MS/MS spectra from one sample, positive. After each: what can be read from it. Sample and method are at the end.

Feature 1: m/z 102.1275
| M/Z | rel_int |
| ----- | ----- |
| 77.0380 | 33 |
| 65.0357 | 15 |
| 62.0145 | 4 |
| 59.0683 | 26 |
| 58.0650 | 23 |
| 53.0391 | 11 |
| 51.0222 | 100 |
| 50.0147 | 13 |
Ion C6H16N+, likely [M+H]+ of C6H15N; structure open. It comes off at 216 s.

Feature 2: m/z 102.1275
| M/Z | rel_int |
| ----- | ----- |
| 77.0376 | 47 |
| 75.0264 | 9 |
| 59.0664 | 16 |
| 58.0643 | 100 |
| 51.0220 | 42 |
Ion C6H16N+, likely [M+H]+ of C6H15N; structure open. It comes off at 217 s.

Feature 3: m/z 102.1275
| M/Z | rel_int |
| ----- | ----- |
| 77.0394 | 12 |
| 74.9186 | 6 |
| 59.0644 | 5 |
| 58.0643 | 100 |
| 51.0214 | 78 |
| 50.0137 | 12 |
Ion C6H16N+, likely [M+H]+ of C6H15N; structure open. It comes off at 218 s.

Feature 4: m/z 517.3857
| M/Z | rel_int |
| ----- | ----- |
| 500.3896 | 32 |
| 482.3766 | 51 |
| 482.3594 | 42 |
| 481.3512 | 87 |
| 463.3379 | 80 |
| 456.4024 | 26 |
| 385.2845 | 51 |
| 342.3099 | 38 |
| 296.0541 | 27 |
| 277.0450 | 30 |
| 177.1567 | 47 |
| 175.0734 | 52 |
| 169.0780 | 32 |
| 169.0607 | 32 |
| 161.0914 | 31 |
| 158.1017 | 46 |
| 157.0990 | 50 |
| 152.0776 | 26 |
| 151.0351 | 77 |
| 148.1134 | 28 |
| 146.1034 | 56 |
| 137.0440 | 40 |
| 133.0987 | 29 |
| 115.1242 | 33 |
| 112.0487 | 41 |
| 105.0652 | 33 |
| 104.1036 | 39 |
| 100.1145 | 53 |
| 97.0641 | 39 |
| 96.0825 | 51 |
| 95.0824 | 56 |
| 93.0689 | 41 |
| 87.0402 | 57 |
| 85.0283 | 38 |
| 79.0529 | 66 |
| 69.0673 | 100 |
By mass alone: 115.1242 C6H15N2+, 85.0283 C4H5O2+. It comes off at 218 s.

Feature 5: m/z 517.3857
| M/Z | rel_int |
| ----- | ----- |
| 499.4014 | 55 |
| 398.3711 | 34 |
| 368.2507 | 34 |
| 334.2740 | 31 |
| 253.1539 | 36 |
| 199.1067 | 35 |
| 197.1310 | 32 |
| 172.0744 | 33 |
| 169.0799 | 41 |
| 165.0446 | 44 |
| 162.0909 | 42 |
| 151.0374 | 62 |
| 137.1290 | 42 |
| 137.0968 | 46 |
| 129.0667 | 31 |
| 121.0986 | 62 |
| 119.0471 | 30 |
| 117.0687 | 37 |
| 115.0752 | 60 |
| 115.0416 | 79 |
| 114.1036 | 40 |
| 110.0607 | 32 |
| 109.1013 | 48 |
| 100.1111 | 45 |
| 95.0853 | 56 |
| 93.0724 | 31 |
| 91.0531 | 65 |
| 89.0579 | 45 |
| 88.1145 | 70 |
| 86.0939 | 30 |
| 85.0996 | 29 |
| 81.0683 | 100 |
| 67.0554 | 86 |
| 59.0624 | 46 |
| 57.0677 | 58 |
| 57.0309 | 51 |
By mass alone: 109.1013 C8H13+, 100.1111 C6H14N+, 85.0996 C6H13+, 67.0554 C5H7+. It comes off at 220 s.

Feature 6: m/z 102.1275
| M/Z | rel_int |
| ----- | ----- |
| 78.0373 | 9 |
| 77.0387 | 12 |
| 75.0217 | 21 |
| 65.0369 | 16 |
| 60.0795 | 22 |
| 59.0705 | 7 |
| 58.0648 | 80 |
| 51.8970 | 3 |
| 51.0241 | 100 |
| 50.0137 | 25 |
Ion C6H16N+, likely [M+H]+ of C6H15N; structure open. It comes off at 220 s.

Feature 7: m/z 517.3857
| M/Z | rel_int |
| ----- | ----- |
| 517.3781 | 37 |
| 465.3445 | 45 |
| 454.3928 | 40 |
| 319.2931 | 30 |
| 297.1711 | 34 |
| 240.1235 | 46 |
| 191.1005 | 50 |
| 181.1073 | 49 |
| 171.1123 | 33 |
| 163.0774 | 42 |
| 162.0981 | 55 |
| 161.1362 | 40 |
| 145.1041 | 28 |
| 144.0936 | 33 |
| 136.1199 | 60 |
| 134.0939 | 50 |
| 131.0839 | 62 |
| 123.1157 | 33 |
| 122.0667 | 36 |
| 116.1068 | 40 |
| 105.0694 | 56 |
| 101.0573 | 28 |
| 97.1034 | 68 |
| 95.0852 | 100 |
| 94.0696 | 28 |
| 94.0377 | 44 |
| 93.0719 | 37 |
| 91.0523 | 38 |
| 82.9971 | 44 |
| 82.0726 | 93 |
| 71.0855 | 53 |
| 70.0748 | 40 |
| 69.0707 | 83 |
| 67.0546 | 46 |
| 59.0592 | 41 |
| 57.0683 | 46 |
By mass alone: 71.0855 C5H11+, 69.0707 C5H9+, 67.0546 C5H7+, 59.0592 C2H7N2+, 57.0683 C4H9+. It comes off at 220 s.

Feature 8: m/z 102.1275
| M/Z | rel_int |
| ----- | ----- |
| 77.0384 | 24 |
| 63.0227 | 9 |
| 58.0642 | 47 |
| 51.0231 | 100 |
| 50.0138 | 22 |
Ion C6H16N+, likely [M+H]+ of C6H15N; structure open. It comes off at 221 s.

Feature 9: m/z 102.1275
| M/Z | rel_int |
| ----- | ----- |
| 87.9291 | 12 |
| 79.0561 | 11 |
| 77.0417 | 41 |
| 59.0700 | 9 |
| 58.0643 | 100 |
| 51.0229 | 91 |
Ion C6H16N+, likely [M+H]+ of C6H15N; structure open. It comes off at 222 s.

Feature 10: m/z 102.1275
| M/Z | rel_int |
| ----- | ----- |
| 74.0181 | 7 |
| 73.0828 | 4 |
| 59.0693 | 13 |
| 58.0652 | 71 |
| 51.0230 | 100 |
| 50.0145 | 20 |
Ion C6H16N+, likely [M+H]+ of C6H15N; structure open. It comes off at 222 s.

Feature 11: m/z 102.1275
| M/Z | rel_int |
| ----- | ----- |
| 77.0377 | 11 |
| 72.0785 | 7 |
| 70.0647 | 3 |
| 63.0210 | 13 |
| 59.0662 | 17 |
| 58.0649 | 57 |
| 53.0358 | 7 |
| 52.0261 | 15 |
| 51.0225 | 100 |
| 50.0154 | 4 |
Ion formula C6H16N+; adduct and structure open. This scan alone may not settle the call. It comes off at 223 s.

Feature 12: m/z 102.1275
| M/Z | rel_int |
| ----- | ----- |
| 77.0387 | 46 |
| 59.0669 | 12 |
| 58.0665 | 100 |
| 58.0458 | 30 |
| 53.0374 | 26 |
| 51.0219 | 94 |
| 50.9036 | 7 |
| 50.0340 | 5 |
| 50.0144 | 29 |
Ion C6H16N+, likely [M+H]+ of C6H15N; structure open. It comes off at 223 s.

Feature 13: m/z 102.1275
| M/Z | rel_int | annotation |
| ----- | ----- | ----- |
| 77.0376 | 17 |  |
| 58.0640 | 100 | C3H8N+ |
| 51.0218 | 61 |  |
| 50.0143 | 17 |  |
Likely Triethylamine, CCN(CC)CC (C6H15N, [M+H]+). Likely class: Organonitrogen compounds. It comes off at 224 s.
Possible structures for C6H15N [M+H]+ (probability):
- 0.75 Triethylamine, CCN(CC)CC
- 0.25 other

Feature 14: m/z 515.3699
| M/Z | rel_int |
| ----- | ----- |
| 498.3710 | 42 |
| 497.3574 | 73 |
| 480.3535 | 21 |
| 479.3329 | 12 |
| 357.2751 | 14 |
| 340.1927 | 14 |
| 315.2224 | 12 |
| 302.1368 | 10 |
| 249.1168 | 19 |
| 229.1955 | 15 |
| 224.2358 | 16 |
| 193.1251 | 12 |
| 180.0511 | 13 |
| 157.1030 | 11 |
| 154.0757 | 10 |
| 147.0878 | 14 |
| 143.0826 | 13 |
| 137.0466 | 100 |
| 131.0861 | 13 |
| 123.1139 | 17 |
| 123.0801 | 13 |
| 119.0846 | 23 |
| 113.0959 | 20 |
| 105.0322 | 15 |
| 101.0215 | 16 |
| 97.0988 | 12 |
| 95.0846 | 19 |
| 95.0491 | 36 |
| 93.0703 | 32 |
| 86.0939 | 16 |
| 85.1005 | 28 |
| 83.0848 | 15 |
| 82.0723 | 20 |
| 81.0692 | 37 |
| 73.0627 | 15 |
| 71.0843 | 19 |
Precursor loses H2O to 497.3574. By mass alone: 131.0861 C10H11+, 93.0703 C7H9+, 85.1005 C6H13+, 83.0848 C6H11+, 71.0843 C5H11+. It comes off at 224 s.

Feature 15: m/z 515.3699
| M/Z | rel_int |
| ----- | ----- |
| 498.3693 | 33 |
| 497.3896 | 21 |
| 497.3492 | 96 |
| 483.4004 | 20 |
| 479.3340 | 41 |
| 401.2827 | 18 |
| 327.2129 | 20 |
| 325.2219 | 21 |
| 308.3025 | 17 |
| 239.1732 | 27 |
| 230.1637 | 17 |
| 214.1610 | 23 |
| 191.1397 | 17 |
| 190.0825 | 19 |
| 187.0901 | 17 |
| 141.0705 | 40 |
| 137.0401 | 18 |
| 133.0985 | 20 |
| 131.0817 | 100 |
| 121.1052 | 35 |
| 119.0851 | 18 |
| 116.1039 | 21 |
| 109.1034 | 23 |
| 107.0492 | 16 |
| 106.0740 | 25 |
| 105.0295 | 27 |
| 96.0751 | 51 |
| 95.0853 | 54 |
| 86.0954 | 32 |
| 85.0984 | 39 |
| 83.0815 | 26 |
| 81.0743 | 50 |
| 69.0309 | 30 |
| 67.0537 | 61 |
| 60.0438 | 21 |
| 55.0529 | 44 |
By mass alone: 141.0705 C11H9+, 95.0853 C7H11+, 86.0954 C5H12N+, 60.0438 C2H6NO+, 55.0529 C4H7+. Often a marker: 86.0954 (leucine or isoleucine immonium); isomers are possible. It comes off at 225 s.

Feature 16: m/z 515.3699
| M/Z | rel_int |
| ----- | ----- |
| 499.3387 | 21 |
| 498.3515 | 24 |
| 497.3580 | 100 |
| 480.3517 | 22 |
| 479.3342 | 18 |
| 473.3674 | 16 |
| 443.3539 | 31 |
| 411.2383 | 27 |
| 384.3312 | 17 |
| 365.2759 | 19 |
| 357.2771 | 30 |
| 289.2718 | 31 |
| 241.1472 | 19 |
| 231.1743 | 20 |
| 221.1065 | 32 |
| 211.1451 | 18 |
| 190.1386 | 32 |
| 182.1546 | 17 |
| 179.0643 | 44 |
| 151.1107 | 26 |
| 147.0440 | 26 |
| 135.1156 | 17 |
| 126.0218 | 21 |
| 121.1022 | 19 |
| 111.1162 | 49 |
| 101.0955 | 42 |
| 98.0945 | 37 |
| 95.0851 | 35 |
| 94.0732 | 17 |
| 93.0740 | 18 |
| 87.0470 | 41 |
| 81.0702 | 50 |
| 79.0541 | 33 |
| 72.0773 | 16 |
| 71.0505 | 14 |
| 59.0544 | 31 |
Precursor loses H2O to 497.3580. By mass alone: 121.1022 C9H13+, 111.1162 C8H15+, 81.0702 C6H9+, 79.0541 C6H7+, 71.0505 C4H7O+. It comes off at 225 s.

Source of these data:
Organism listed for the study: Marine sponges, algae and tunicates
Study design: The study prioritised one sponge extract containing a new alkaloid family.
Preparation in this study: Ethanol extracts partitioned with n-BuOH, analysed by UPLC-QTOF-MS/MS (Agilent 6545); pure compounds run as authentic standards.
Method: UPLC-QTOF MS/MS, Agilent 6545
Material: marine sponge n-BuOH extract
Extract: n-BuOH partition of EtOH extract
Data set: Marine Specimens Lab
